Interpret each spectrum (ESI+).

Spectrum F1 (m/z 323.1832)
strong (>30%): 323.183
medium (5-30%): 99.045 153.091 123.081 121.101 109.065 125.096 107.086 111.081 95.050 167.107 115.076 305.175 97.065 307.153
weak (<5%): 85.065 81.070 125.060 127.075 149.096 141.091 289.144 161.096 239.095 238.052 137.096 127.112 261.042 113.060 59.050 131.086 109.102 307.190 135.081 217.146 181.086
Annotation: Best ion formula, uncertain: C16H28NaO5+. Another ion of the same compound would help confirm this. Confidence 0.59. Retention time: 186 s.
Annotated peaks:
- 323.183 = precursor
- 307.153 = C15H24NaO5+
- 181.086 = C10H13O3+
- 167.107 = C10H15O2+
- 161.096 = C11H13O+
- 153.091 = C9H13O2+
- 149.096 = C10H13O+
- 141.091 = C8H13O2+
- 137.096 = C9H13O+
- 135.081 = C9H11O+
- 131.086 = C10H11+
- 127.112 = C8H15O+
- 127.075 = C7H11O2+
- 125.096 = C8H13O+
- 125.060 = C7H9O2+
- 123.081 = C8H11O+
- 121.101 = C9H13+
- 115.076 = C6H11O2+
- 113.060 = C6H9O2+
- 111.081 = C7H11O+
- 109.102 = C8H13+
- 109.065 = C7H9O+
- 107.086 = C8H11+
- 99.045 = C5H7O2+
- 97.065 = C6H9O+
- 95.050 = C6H7O+
- 85.065 = C5H9O+
- 81.070 = C6H9+
- 59.050 = C3H7O+

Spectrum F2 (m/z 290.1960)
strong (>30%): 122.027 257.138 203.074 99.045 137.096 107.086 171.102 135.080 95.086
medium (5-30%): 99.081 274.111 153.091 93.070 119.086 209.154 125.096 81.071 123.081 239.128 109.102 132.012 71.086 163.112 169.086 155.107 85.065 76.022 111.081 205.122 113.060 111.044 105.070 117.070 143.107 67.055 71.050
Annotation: Best ion formula, uncertain: C14H28NO5+. This scan alone may not settle the call. Confidence 0.80. Retention time: 187 s.
Annotated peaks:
- 209.154 = C13H21O2+
- 205.122 = C13H17O2+
- 171.102 = C9H15O3+
- 163.112 = C11H15O+
- 155.107 = C9H15O2+
- 153.091 = C9H13O2+
- 143.107 = C8H15O2+
- 137.096 = C9H13O+
- 135.080 = C9H11O+
- 125.096 = C8H13O+
- 123.081 = C8H11O+
- 119.086 = C9H11+
- 117.070 = C9H9+
- 113.060 = C6H9O2+
- 111.081 = C7H11O+
- 111.044 = C6H7O2+
- 109.102 = C8H13+
- 107.086 = C8H11+
- 105.070 = C8H9+
- 99.081 = C6H11O+
- 99.045 = C5H7O2+
- 95.086 = C7H11+
- 93.070 = C7H9+
- 85.065 = C5H9O+
- 81.071 = C6H9+
- 71.086 = C5H11+
- 71.050 = C4H7O+
- 67.055 = C5H7+

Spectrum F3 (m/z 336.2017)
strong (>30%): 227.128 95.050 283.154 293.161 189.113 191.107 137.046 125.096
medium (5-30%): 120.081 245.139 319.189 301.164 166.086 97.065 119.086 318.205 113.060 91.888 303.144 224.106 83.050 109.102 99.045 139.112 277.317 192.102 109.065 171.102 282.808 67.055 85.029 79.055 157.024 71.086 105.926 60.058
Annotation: The ion is C15H30NO7+. This scan alone may not settle the call. Confidence 0.97. Retention time: 187 s.
Annotated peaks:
- 293.161 = C13H25O7+
- 283.154 = C15H23O5+
- 245.139 = C12H21O5+
- 227.128 = C12H19O4+
- 224.106 = C12H16O4+•
- 191.107 = C12H15O2+
- 189.113 = C9H17O4+
- 171.102 = C9H15O3+
- 166.086 = C9H12NO2+
- 139.112 = C9H15O+
- 125.096 = C8H13O+
- 119.086 = C9H11+
- 113.060 = C6H9O2+
- 109.102 = C8H13+
- 109.065 = C7H9O+
- 99.045 = C5H7O2+
- 97.065 = C6H9O+
- 95.050 = C6H7O+
- 85.029 = C4H5O2+
- 83.050 = C5H7O+
- 79.055 = C6H7+
- 71.086 = C5H11+
- 67.055 = C5H7+

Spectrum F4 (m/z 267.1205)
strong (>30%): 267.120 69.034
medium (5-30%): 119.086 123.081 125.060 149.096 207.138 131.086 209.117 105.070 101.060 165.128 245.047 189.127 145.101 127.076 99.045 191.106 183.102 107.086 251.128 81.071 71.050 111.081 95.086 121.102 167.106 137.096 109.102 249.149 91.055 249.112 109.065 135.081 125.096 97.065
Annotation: Ion C12H20NaO5+, likely [M+Na]+ of C12H20O5; structure open. Confidence 0.76. Retention time: 188 s.
Annotated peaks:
- 267.120 = precursor
- 209.117 = C12H17O3+
- 191.106 = C12H15O2+
- 183.102 = C10H15O3+
- 167.106 = C10H15O2+
- 165.128 = C11H17O+
- 149.096 = C10H13O+
- 145.101 = C11H13+
- 137.096 = C9H13O+
- 135.081 = C9H11O+
- 131.086 = C10H11+
- 127.076 = C7H11O2+
- 125.096 = C8H13O+
- 125.060 = C7H9O2+
- 123.081 = C8H11O+
- 121.102 = C9H13+
- 119.086 = C9H11+
- 111.081 = C7H11O+
- 109.102 = C8H13+
- 109.065 = C7H9O+
- 107.086 = C8H11+
- 105.070 = C8H9+
- 101.060 = C5H9O2+
- 99.045 = C5H7O2+
- 97.065 = C6H9O+
- 95.086 = C7H11+
- 91.055 = C7H7+
- 81.071 = C6H9+
- 71.050 = C4H7O+
- 69.034 = C4H5O+

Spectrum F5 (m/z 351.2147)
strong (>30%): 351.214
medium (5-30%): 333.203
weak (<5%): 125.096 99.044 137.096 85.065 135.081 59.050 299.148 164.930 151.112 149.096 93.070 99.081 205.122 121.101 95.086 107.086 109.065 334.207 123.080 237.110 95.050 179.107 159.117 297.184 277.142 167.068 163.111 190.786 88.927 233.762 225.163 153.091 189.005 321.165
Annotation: Ion C18H32NaO5+, likely [M+Na]+ of C18H32O5; structure open. Another ion of the same compound would help confirm this. Confidence 0.78. Retention time: 189 s.
Annotated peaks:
- 351.214 = precursor
- 277.142 = C14H22NaO4+
- 237.110 = C11H18NaO4+
- 179.107 = C11H15O2+
- 167.068 = C7H12NaO3+
- 163.111 = C11H15O+
- 159.117 = C12H15+
- 153.091 = C9H13O2+
- 151.112 = C10H15O+
- 149.096 = C10H13O+
- 137.096 = C9H13O+
- 135.081 = C9H11O+
- 125.096 = C8H13O+
- 123.080 = C8H11O+
- 121.101 = C9H13+
- 109.065 = C7H9O+
- 107.086 = C8H11+
- 99.081 = C6H11O+
- 99.044 = C5H7O2+
- 95.086 = C7H11+
- 95.050 = C6H7O+
- 93.070 = C7H9+
- 85.065 = C5H9O+
- 59.050 = C3H7O+

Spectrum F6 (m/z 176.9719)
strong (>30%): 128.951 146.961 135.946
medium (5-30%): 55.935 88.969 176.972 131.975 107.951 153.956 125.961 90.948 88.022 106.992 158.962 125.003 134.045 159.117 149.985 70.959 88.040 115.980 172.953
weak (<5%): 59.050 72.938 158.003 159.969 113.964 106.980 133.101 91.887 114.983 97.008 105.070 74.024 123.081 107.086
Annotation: Reads as inorganic or metal-containing ion. Confidence 0.80. Retention time: 190 s.

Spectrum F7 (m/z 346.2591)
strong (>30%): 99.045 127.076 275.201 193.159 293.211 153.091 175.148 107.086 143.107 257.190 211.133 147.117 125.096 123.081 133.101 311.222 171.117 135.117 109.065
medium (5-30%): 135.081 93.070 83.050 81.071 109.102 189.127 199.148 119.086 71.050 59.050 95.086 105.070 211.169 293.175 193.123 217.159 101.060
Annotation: Ion C18H36NO5+, likely [M+NH4]+ of C18H32O5; structure open. Confidence 0.86. Retention time: 190 s.
Annotated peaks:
- 311.222 = C18H31O4+
- 275.201 = C18H27O2+
- 257.190 = C18H25O+
- 217.159 = C15H21O+
- 211.169 = C13H23O2+
- 199.148 = C15H19+
- 189.127 = C13H17O+
- 175.148 = C13H19+
- 171.117 = C13H15+
- 153.091 = C9H13O2+
- 147.117 = C11H15+
- 143.107 = C8H15O2+
- 135.117 = C10H15+
- 135.081 = C9H11O+
- 133.101 = C10H13+
- 127.076 = C7H11O2+
- 125.096 = C8H13O+
- 123.081 = C8H11O+
- 119.086 = C9H11+
- 109.102 = C8H13+
- 109.065 = C7H9O+
- 107.086 = C8H11+
- 105.070 = C8H9+
- 101.060 = C5H9O2+
- 99.045 = C5H7O2+
- 95.086 = C7H11+
- 93.070 = C7H9+
- 83.050 = C5H7O+
- 81.071 = C6H9+
- 71.050 = C4H7O+
- 59.050 = C3H7O+

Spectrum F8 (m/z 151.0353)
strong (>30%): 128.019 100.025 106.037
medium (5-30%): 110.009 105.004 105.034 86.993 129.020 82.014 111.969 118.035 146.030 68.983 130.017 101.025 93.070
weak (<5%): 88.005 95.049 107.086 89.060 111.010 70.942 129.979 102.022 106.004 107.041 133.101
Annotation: Likely magnesium adduct ion: MgC5H7N2O2+. Confidence 0.79. Retention time: 190 s.

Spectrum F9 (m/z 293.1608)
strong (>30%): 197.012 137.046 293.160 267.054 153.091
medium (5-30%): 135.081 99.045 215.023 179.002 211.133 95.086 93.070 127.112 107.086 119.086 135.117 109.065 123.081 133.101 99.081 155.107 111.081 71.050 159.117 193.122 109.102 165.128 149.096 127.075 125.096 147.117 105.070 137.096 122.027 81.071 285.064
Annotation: Best ion formula, uncertain: C14H21N4O3+. The call may need more than this one scan. Confidence 0.71. Retention time: 191 s.
Annotated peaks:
- 293.160 = precursor
- 211.133 = C12H19O3+
- 193.122 = C12H17O2+
- 165.128 = C11H17O+
- 159.117 = C12H15+
- 155.107 = C9H15O2+
- 153.091 = C9H13O2+
- 149.096 = C10H13O+
- 147.117 = C11H15+
- 137.096 = C9H13O+
- 137.046 = C5H5N4O+
- 135.117 = C10H15+
- 135.081 = C9H11O+
- 133.101 = C10H13+
- 127.112 = C8H15O+
- 127.075 = C7H11O2+
- 125.096 = C8H13O+
- 123.081 = C8H11O+
- 119.086 = C9H11+
- 111.081 = C7H11O+
- 109.102 = C8H13+
- 109.065 = C7H9O+
- 107.086 = C8H11+
- 105.070 = C8H9+
- 99.081 = C6H11O+
- 99.045 = C5H7O2+
- 95.086 = C7H11+
- 93.070 = C7H9+
- 81.071 = C6H9+
- 71.050 = C4H7O+

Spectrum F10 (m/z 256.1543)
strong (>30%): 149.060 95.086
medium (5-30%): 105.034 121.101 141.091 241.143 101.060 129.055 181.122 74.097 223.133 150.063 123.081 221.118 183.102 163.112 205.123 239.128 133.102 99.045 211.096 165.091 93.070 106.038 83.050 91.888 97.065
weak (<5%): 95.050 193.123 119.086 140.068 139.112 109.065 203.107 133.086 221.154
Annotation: The ion is C13H22NO4+. Confidence 0.99. Retention time: 191 s.
Annotated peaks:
- 239.128 = C13H19O4+
- 221.118 = C13H17O3+
- 211.096 = C11H15O4+
- 203.107 = C13H15O2+
- 193.123 = C12H17O2+
- 183.102 = C10H15O3+
- 181.122 = C11H17O2+
- 165.091 = C10H13O2+
- 163.112 = C11H15O+
- 141.091 = C8H13O2+
- 139.112 = C9H15O+
- 133.102 = C10H13+
- 133.086 = C6H13O3+
- 129.055 = C6H9O3+
- 123.081 = C8H11O+
- 121.101 = C9H13+
- 119.086 = C9H11+
- 109.065 = C7H9O+
- 105.034 = C7H5O+
- 101.060 = C5H9O2+
- 99.045 = C5H7O2+
- 97.065 = C6H9O+
- 95.086 = C7H11+
- 95.050 = C6H7O+
- 93.070 = C7H9+
- 83.050 = C5H7O+

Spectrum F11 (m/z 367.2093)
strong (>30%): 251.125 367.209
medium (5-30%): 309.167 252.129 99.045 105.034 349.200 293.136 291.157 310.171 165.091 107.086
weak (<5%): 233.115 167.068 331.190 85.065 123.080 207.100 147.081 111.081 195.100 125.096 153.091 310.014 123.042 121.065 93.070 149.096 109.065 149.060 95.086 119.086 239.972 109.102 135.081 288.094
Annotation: Likely magnesium adduct ion: MgC16H36O5Cl+. Confidence 0.67. Retention time: 192 s.

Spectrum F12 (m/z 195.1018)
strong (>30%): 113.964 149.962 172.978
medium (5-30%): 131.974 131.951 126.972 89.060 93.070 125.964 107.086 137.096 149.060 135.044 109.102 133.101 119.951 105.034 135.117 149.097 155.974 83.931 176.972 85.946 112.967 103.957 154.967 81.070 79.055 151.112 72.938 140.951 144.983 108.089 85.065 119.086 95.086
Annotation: Ion C11H15O3+, likely [M+H]+ of C11H14O3; structure open. Much of the strong signal is not assigned to this ion. Retention time: 192 s.

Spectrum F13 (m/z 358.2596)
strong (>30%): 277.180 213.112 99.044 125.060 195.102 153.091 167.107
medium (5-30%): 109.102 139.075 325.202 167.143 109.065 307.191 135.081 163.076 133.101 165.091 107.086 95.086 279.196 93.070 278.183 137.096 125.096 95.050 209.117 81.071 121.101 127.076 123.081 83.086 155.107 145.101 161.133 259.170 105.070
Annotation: Ion C19H36NO5+, likely [M+NH4]+ of C19H32O5; structure open. Confidence 0.72. Retention time: 193 s.
Annotated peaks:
- 279.196 = C17H27O3+
- 277.180 = C17H25O3+
- 259.170 = C17H23O2+
- 213.112 = C11H17O4+
- 195.102 = C11H15O3+
- 167.143 = C11H19O+
- 167.107 = C10H15O2+
- 165.091 = C10H13O2+
- 163.076 = C10H11O2+
- 161.133 = C12H17+
- 155.107 = C9H15O2+
- 153.091 = C9H13O2+
- 145.101 = C11H13+
- 139.075 = C8H11O2+
- 137.096 = C9H13O+
- 135.081 = C9H11O+
- 133.101 = C10H13+
- 127.076 = C7H11O2+
- 125.096 = C8H13O+
- 125.060 = C7H9O2+
- 123.081 = C8H11O+
- 121.101 = C9H13+
- 109.102 = C8H13+
- 109.065 = C7H9O+
- 107.086 = C8H11+
- 105.070 = C8H9+
- 99.044 = C5H7O2+
- 95.086 = C7H11+
- 95.050 = C6H7O+
- 93.070 = C7H9+
- 83.086 = C6H11+
- 81.071 = C6H9+

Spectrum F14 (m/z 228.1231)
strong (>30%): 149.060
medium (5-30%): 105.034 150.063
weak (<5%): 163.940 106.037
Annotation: Likely 2-(2-Hydroxyethoxy)ethyl benzoate, O=C(OCCOCCO)c1ccccc1 (C11H14O4, [M+NH4]+). Confidence 0.82. Retention time: 193 s.
Annotated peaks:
- 149.060 = C9H9O2+ (piece *CCOC(=O)c1ccccc1)
- 105.034 = C7H5O+ benzoyl
Candidates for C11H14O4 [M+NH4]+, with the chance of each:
- 2-(2-Hydroxyethoxy)ethyl benzoate, O=C(OCCOCCO)c1ccccc1 0.82
- other 0.18

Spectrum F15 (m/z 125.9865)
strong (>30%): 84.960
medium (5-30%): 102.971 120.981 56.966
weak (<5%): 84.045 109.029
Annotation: Likely calcium adduct ion: CaC3H4NO2+. Confidence 0.65. Retention time: 193 s.

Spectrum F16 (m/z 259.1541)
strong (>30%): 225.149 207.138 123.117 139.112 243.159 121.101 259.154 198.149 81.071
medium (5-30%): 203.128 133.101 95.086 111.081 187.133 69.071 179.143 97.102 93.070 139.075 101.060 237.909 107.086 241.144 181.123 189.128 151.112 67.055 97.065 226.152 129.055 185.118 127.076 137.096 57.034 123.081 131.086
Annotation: The ion is C13H23O5+. Confidence 0.99. Retention time: 194 s.
Annotated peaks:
- 259.154 = precursor
- 241.144 = C13H21O4+
- 203.128 = C10H19O4+
- 187.133 = C10H19O3+
- 185.118 = C10H17O3+
- 181.123 = C11H17O2+
- 179.143 = C12H19O+
- 151.112 = C10H15O+
- 139.112 = C9H15O+
- 139.075 = C8H11O2+
- 137.096 = C9H13O+
- 133.101 = C10H13+
- 131.086 = C10H11+
- 129.055 = C6H9O3+
- 127.076 = C7H11O2+
- 123.117 = C9H15+
- 123.081 = C8H11O+
- 121.101 = C9H13+
- 111.081 = C7H11O+
- 107.086 = C8H11+
- 101.060 = C5H9O2+
- 97.102 = C7H13+
- 97.065 = C6H9O+
- 95.086 = C7H11+
- 93.070 = C7H9+
- 81.071 = C6H9+
- 69.071 = C5H9+
- 67.055 = C5H7+
- 57.034 = C3H5O+

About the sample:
Organism: Homo sapiens
Acquired on: Q Exactive
Study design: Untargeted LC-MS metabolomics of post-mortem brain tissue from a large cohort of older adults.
This injection: material: brain tissue
Dataset: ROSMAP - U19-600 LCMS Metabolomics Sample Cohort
Keywords: brain
